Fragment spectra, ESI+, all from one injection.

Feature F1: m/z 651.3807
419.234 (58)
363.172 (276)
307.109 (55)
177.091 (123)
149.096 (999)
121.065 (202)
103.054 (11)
Formula candidates: C39H56O6P+ (100% of fragment height). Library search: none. Observed at 2759 s.

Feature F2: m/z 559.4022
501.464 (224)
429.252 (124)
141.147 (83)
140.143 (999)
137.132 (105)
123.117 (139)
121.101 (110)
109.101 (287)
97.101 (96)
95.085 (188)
By mass alone: 140.143 C9H18N+, 137.132 C10H17+, 123.117 C9H15+, 121.101 C9H13+, 109.101 C8H13+, 97.101 C7H13+, 95.085 C7H11+. Formula: undetermined. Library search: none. Observed at 2760 s.

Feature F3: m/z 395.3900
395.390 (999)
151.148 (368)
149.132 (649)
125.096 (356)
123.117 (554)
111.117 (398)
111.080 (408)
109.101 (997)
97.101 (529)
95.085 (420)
Ion C26H51O2+, likely [M+H]+ of C26H50O2; structure open. (p = 0.77). Observed at 2761 s.
Peak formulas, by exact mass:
395.390 C26H51O2+ precursor
151.148 C11H19+
149.132 C11H17+
125.096 C8H13O+
123.117 C9H15+
111.117 C8H15+
111.080 C7H11O+
109.101 C8H13+
97.101 C7H13+
95.085 C7H11+

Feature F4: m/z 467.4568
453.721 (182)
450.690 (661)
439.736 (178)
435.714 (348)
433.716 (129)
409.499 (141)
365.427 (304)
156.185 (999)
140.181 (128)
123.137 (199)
Ion formula probably C29H59N2O2+. A better scan would help confirm this. Much of the strong signal is not assigned to this ion. Observed at 2767 s.

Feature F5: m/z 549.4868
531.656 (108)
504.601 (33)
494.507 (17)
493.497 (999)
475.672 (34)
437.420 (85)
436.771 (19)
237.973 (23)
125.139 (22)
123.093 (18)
Ion C35H65O4+, likely [M+H-H2O]+ of C35H66O5; structure open. A better scan would help confirm this. (p = 0.84). Observed at 2773 s.
Peak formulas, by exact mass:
493.497 C33H65O2+

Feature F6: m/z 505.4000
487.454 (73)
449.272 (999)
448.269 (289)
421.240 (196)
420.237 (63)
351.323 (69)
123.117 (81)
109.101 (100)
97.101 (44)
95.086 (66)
By mass alone: 123.117 C9H15+, 109.101 C8H13+, 95.086 C7H11+. Formula: undetermined. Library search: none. Observed at 2793 s.

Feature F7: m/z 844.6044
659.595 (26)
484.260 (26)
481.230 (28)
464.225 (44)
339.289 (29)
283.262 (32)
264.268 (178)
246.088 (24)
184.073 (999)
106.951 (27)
Probably PS 40:2, C46H86NO10P, as [M+H]+. (p = 0.90). Observed at 2813 s.
Peak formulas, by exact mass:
264.268 C18H34N+
184.073 C5H15NO4P+

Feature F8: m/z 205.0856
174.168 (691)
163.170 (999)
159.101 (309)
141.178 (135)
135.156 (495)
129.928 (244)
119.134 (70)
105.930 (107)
Ion formula probably C12H13O3+. A better scan would help confirm this. Much of the strong signal is not assigned to this ion. Observed at 2819 s.

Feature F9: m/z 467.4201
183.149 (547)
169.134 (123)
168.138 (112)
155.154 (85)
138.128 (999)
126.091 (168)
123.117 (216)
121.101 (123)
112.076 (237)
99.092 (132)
Ion C28H55N2O3+, likely [M+H]+ of C28H54N2O3; structure open. (p = 0.86). Observed at 2823 s.
Peak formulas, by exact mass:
183.149 C10H19N2O+
169.134 C9H17N2O+
168.138 C10H18NO+
155.154 C9H19N2+
138.128 C9H16N+
126.091 C7H12NO+
123.117 C9H15+
121.101 C9H13+
112.076 C6H10NO+
99.092 C5H11N2+

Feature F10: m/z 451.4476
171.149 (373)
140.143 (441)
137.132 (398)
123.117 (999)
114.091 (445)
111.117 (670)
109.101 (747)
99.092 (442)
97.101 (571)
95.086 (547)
By mass alone: 140.143 C9H18N+, 137.132 C10H17+, 123.117 C9H15+, 111.117 C8H15+, 109.101 C8H13+, 99.092 C5H11N2+, 97.101 C7H13+, 95.086 C7H11+. Formula: undetermined. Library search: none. Observed at 2826 s.

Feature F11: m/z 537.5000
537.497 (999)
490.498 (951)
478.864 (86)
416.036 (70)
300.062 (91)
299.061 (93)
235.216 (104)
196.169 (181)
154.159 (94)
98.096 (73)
By mass alone: 154.159 C10H20N+, 98.096 C6H12N+. Formula: undetermined. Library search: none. Observed at 2831 s.

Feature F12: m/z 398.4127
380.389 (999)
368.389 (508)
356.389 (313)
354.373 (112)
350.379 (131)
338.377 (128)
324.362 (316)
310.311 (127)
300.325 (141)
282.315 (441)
Formula: undetermined. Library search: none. Observed at 2834 s.

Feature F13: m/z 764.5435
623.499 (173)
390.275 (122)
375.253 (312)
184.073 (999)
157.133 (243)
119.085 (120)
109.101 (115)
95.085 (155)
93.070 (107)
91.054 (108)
Ion formula probably C40H79NO10P+. A better scan would help confirm this. (p = 0.69). Observed at 2835 s.
Peak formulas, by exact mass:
623.499 C34H72O7P+
390.275 C20H41NO4P+
375.253 C23H35O4+
184.073 C5H15NO4P+
119.085 C9H11+
109.101 C8H13+
95.085 C7H11+
93.070 C7H9+
91.054 C7H7+

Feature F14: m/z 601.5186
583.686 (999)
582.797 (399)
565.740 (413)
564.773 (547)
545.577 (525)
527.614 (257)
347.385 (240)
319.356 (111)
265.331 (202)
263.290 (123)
Composition C39H69O4+; not identified further. A better scan would help confirm this. Observed at 2837 s.

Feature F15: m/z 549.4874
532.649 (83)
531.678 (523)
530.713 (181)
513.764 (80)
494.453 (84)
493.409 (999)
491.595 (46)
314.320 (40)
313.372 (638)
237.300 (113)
Composition C35H65O4+; not identified further. A better scan would help confirm this. Much of the strong signal is not assigned to this ion. Observed at 2838 s.

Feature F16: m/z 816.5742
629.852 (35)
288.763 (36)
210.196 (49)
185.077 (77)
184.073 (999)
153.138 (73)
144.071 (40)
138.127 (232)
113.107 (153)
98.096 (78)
By mass alone: 153.138 C9H17N2+, 138.127 C9H16N+, 113.107 C6H13N2+, 98.096 C6H12N+. Formula: undetermined. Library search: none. Observed at 2842 s.

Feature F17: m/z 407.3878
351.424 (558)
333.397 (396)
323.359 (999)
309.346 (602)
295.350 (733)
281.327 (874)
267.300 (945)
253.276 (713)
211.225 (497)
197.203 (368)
Composition C27H51O2+; not identified further. A better scan would help confirm this. Much of the strong signal is not assigned to this ion. Observed at 2843 s.

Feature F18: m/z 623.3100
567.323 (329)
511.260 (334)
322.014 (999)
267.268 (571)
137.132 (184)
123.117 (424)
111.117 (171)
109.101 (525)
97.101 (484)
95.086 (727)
By mass alone: 137.132 C10H17+, 123.117 C9H15+, 111.117 C8H15+, 109.101 C8H13+, 97.101 C7H13+, 95.086 C7H11+. Formula: undetermined. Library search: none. Observed at 2844 s.

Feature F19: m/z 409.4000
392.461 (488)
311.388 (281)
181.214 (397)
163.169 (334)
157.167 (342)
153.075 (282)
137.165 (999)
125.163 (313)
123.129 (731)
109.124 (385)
Composition C27H53O2+; not identified further. A better scan would help confirm this. Much of the strong signal is not assigned to this ion. Observed at 2848 s.

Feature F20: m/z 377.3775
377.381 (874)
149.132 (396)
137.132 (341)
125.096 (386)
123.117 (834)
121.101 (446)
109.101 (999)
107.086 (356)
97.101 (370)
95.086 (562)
Formula candidates: C26H49O+ (96% of fragment height). Assuming C26H49O+: assigned ions: 149.132 C11H17+, 137.132 C10H17+, 125.096 C8H13O+, 123.117 C9H15+, 121.101 C9H13+, 109.101 C8H13+, 107.086 C8H11+, 97.101 C7H13+, 95.086 C7H11+. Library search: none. Observed at 2848 s.

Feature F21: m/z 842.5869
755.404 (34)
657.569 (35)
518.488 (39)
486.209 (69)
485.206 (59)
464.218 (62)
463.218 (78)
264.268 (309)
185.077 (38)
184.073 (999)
Ion formula probably C46H85NO10P+. A better scan would help confirm this. (p = 0.71). Observed at 2852 s.
Peak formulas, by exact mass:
264.268 C18H34N+
184.073 C5H15NO4P+

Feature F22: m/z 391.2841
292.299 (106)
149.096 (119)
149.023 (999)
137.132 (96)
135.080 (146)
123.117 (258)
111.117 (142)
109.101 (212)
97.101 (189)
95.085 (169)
Ion formula probably C24H39O4+. (p = 0.86). Observed at 2862 s.
Peak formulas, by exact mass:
149.096 C10H13O+
149.023 C8H5O3+
137.132 C10H17+
135.080 C9H11O+
123.117 C9H15+
111.117 C8H15+
109.101 C8H13+
97.101 C7H13+
95.085 C7H11+

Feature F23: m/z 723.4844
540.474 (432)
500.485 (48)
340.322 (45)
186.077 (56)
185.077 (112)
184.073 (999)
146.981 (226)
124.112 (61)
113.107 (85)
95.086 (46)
By mass alone: 124.112 C8H14N+, 113.107 C6H13N2+. Formula: undetermined. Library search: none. Observed at 2880 s.

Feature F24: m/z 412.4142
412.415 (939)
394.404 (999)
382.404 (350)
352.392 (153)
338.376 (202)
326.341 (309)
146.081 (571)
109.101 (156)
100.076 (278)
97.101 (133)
Ion C26H54NO2+, likely [M+H]+ of C26H53NO2; structure open. (p = 0.85). Observed at 2886 s.
Peak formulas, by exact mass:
412.415 C26H54NO2+ precursor
394.404 C26H52NO+
382.404 C25H52NO+
352.392 C24H50N+
338.376 C23H48N+
326.341 C21H44NO+
109.101 C8H13+
100.076 C5H10NO+
97.101 C7H13+

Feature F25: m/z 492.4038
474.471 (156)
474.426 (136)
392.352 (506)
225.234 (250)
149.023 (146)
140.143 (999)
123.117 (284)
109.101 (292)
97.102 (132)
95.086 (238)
Ion formula probably C30H54NO4+. (p = 0.59). Observed at 2887 s.
Peak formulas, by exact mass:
392.352 C25H46NO2+
149.023 C8H5O3+
140.143 C9H18N+
123.117 C9H15+
109.101 C8H13+
97.102 C7H13+
95.086 C7H11+

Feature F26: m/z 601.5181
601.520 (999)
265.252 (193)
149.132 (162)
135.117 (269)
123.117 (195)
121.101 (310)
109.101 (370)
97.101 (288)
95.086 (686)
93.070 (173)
Ion C39H69O4+, likely [M+H-H2O]+ of C39H70O5; structure open. (p = 0.83). Observed at 2897 s.
Peak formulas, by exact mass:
601.520 C39H69O4+ precursor
265.252 C18H33O+
149.132 C11H17+
135.117 C10H15+
123.117 C9H15+
121.101 C9H13+
109.101 C8H13+
97.101 C7H13+
95.086 C7H11+
93.070 C7H9+

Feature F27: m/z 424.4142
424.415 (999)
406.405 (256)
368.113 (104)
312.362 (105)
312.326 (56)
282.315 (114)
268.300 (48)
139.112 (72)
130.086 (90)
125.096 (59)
Ion formula probably C27H54NO2+. A better scan would help confirm this. (p = 0.65). Observed at 2900 s.
Peak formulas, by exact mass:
424.415 C27H54NO2+ precursor
406.405 C27H52NO+
312.362 C21H46N+
312.326 C20H42NO+
282.315 C19H40N+
268.300 C18H38N+
139.112 C9H15O+
130.086 C6H12NO2+
125.096 C8H13O+

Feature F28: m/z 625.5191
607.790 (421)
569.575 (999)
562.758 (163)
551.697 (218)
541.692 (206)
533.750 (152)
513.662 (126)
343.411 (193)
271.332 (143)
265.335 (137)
Composition C41H69O4+; not identified further. A better scan would help confirm this. Observed at 2901 s.

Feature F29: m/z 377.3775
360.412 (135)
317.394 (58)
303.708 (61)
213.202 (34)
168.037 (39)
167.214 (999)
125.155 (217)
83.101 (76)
Ion formula probably C26H49O+. A better scan would help confirm this. Much of the strong signal is not assigned to this ion. Observed at 2910 s.

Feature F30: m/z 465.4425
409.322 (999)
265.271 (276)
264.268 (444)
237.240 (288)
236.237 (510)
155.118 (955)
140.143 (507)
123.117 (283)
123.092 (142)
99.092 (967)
By mass alone: 140.143 C9H18N+, 123.117 C9H15+, 123.092 C7H11N2+, 99.092 C5H11N2+. Formula: undetermined. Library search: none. Observed at 2910 s.

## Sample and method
Organism or sample type: Homo sapiens
Instrument: LTQ Orbitrap Velos
Treatment: icMERS-CoV infection
Time: 36 h
Material: primary human airway epithelial cells
Method: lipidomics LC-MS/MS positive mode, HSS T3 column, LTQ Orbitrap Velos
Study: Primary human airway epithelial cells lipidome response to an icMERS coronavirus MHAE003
